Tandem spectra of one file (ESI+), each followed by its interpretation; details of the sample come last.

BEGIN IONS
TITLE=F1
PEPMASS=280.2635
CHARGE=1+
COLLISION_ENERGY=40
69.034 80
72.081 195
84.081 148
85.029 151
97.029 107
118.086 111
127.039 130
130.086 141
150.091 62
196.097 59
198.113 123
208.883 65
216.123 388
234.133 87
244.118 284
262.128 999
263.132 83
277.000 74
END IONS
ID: Best ion formula, uncertain: C18H34NO+. This spectrum alone may not be enough to confirm it. Much of the strong signal is not assigned to this ion. The spectrum may be mixed. tR 123 s.

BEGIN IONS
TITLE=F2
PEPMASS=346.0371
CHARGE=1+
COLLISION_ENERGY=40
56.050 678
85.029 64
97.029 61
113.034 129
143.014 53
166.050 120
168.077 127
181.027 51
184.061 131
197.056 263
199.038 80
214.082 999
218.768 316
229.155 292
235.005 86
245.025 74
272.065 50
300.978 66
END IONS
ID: Fragments with one fitting formula: 113.034 C4H5N2O2+, 97.029 C5H5O2+, 85.029 C4H5O2+, 56.050 C3H6N+. The spectrum may be mixed. tR 123 s.

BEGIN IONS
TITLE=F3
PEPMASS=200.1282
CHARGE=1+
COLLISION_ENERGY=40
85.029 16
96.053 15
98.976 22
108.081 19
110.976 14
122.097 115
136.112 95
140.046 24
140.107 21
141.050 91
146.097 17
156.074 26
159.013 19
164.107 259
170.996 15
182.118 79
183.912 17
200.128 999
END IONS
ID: Best ion formula, uncertain: C10H18NO3+. This spectrum alone may not be enough to confirm it. Estimated probability 0.74. tR 123 s.
Candidates for C10H17NO3 [M+H]+, with the chance of each: O=C(O)CC1(O)CCN2CCCC2C1, p=0.10 | other, p=0.90
Assigned peaks: 85.029 = C4H5O2+ (loss of C6H13NO) | 108.081 = C7H10N+ (loss of C3H8O3) | 122.097 = C8H12N+ (loss of C2H6O3) | 136.112 = C9H14N+ (loss of CH2O2 + H2O) | 140.107 = C8H14NO+ (loss of C2H4O2) | 146.097 = C10H12N+ (loss of 3 H2O) | 164.107 = C10H14NO+ (loss of 2 H2O) | 182.118 = C10H16NO2+ (loss of H2O) | 200.128 = precursor

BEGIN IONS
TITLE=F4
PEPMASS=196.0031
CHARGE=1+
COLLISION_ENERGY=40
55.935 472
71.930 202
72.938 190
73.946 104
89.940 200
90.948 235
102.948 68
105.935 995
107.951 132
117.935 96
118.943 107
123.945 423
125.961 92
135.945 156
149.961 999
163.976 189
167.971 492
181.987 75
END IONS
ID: Likely inorganic or metal-containing ion. Estimated probability 0.80. tR 124 s.

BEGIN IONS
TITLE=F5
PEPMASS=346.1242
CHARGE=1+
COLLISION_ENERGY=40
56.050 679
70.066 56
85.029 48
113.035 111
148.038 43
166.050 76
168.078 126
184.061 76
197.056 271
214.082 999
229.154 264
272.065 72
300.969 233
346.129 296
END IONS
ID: Likely 3-(3-amino-3-carboxypropyl)uridine, NC(CCn1c(=O)ccn(C2OC(CO)C(O)C2O)c1=O)C(=O)O (C13H19N3O8, [M+H]+). Class: Pyrimidine nucleosides. Estimated probability 0.71. tR 124 s.
Candidates for C13H19N3O8 [M+H]+, with the chance of each: 3-(3-amino-3-carboxypropyl)uridine, NC(CCn1c(=O)ccn(C2OC(CO)C(O)C2O)c1=O)C(=O)O, p=0.71 | NCCC(C(=O)O)n1c(=O)ccn(C2OC(CO)C(O)C2O)c1=O, p=0.03 | other, p=0.26
Assigned peaks: 56.050 = C3H6N+ | 70.066 = C4H8N+ | 85.029 = C4H5O2+ | 113.035 = C4H5N2O2+ | 166.050 = C8H8NO3+ (loss of C5H12N2O5) | 168.078 = C7H10N3O2+ (loss of C6H10O6) | 184.061 = C8H10NO4+ (loss of C5H10N2O4) | 197.056 = C8H9N2O4+ (loss of C5H11NO4) | 214.082 = C8H12N3O4+ (*n1ccc(=O)n(CCC(N)C(=O)O)c1=O) | 346.129 = precursor

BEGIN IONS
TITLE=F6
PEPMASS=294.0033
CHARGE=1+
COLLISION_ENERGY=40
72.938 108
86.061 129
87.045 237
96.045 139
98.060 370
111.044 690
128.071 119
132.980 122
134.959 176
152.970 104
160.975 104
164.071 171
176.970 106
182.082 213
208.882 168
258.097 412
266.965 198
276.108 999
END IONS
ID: Fragments with one fitting formula: 98.060 C5H8NO+, 96.045 C5H6NO+, 87.045 C4H7O2+, 86.061 C4H8NO+. The spectrum may be mixed. tR 124 s.

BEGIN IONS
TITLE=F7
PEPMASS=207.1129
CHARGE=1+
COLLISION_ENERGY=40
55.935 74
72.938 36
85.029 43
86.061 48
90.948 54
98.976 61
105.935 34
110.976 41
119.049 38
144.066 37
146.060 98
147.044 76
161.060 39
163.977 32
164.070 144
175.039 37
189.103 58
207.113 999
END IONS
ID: C11H15N2O2+; most likely C11H14N2O2 as [M+H]+. No structure assigned. The spectrum may be mixed. tR 124 s.

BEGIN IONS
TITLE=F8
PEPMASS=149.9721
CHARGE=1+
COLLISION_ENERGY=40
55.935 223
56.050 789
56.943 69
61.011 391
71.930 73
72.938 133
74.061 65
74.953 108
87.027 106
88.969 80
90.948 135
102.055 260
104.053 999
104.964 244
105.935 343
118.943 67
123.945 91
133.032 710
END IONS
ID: Not annotated. The spectrum may be mixed. tR 125 s.

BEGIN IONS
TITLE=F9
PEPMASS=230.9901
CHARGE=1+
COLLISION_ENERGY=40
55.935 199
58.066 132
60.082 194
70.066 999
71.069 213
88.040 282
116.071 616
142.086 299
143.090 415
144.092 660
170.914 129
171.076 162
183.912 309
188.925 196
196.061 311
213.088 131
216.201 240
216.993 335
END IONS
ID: Not annotated. The spectrum may be mixed. tR 125 s.

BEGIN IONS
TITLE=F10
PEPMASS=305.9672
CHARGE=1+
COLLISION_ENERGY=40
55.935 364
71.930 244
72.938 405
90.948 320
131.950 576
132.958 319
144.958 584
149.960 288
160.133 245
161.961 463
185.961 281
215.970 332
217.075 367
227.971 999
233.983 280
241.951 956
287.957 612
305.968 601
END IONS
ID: Likely inorganic or metal-containing ion. Estimated probability 0.80. The spectrum may be mixed. tR 126 s.

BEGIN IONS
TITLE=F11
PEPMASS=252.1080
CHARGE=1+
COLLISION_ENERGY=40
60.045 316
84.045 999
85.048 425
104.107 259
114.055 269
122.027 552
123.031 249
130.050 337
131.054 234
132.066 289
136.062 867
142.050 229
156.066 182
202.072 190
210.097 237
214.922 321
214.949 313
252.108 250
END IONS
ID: Best ion formula, uncertain: C9H18NO7+. This scan alone may not settle the call. Estimated probability 0.79. The spectrum may be mixed. tR 126 s.
Candidates for C9H17NO7 [M+H]+, with the chance of each: CC(OC(C(N)C=O)C(O)C(O)CO)C(=O)O, p=0.14 | Muramic acid, CC(OC1C(N)C(O)OC(CO)C1O)C(=O)O, p=0.03 | other, p=0.83
Assigned peaks: 60.045 = C2H6NO+ (loss of C7H12O6) | 84.045 = C4H6NO+ (loss of C5H12O6) | 104.107 = C5H14NO+ (loss of C4H4O6) | 114.055 = C5H8NO2+ (loss of C4H10O5) | 130.050 = C5H8NO3+ (loss of C4H10O4) | 132.066 = C5H10NO3+ (loss of C4H8O4) | 136.062 = C4H10NO4+ (loss of C5H8O3) | 142.050 = C6H8NO3+ (loss of C3H10O4) | 156.066 = C7H10NO3+ (loss of C2H8O4) | 202.072 = C8H12NO5+ (loss of CH6O2) | 252.108 = precursor

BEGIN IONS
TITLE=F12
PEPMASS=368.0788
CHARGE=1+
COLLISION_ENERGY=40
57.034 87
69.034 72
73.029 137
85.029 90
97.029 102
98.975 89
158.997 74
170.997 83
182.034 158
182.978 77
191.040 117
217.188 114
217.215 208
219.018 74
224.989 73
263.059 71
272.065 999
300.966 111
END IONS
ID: Fragments with one fitting formula: 97.029 C5H5O2+, 85.029 C4H5O2+, 73.029 C3H5O2+, 69.034 C4H5O+, 57.034 C3H5O+. tR 126 s.

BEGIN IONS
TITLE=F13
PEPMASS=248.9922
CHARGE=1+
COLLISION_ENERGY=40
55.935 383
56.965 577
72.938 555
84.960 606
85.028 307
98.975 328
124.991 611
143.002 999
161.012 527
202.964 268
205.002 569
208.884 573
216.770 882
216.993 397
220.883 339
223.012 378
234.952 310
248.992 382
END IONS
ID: Mass differences fit CO2 to 205.002. Fragments with one fitting formula: 85.028 C4H5O2+. The spectrum may be mixed. tR 126 s.

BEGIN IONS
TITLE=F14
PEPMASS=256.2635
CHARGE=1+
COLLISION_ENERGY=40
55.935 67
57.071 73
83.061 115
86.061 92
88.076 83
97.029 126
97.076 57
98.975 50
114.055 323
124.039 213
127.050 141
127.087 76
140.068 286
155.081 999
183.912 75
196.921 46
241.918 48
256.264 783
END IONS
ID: Best ion formula, uncertain: C16H34NO+. This spectrum alone may not be enough to confirm it. Much of the strong signal is not assigned to this ion. The spectrum may be mixed. tR 126 s.

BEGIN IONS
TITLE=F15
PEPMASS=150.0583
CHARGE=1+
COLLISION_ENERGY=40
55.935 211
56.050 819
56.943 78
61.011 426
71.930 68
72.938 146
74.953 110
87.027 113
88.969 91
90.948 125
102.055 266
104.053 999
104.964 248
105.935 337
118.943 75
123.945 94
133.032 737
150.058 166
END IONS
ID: Likely Methionine, CSCCC(N)C(=O)O (C5H11NO2S, [M+H]+). Class: Carboxylic acids and derivatives. Estimated probability 0.79. tR 127 s.
Candidates for C5H11NO2S [M+H]+, with the chance of each: Methionine, CSCCC(N)C(=O)O, p=0.79 | other, p=0.21
Assigned peaks: 56.050 = C3H6N+ (loss of C2H6O2S) | 61.011 = C2H5S+ (loss of C3H7NO2) | 87.027 = C4H7S+ (loss of CH5NO2) | 102.055 = C4H8NO2+ (loss of CH4S) | 104.053 = C4H10NS+ (loss of CH2O2) | 133.032 = C5H9O2S+ (loss of NH3) | 150.058 = precursor

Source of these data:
Species: Triticum aestivum
Acquired on: Thermo Q Exactive HF-X Orbitrap
This injection: extract: 80% methanol; strain: Zhoumai 22; material: grain; method: positive polarity, C18; cultivar: ZM22; sample source: wheat grains
Data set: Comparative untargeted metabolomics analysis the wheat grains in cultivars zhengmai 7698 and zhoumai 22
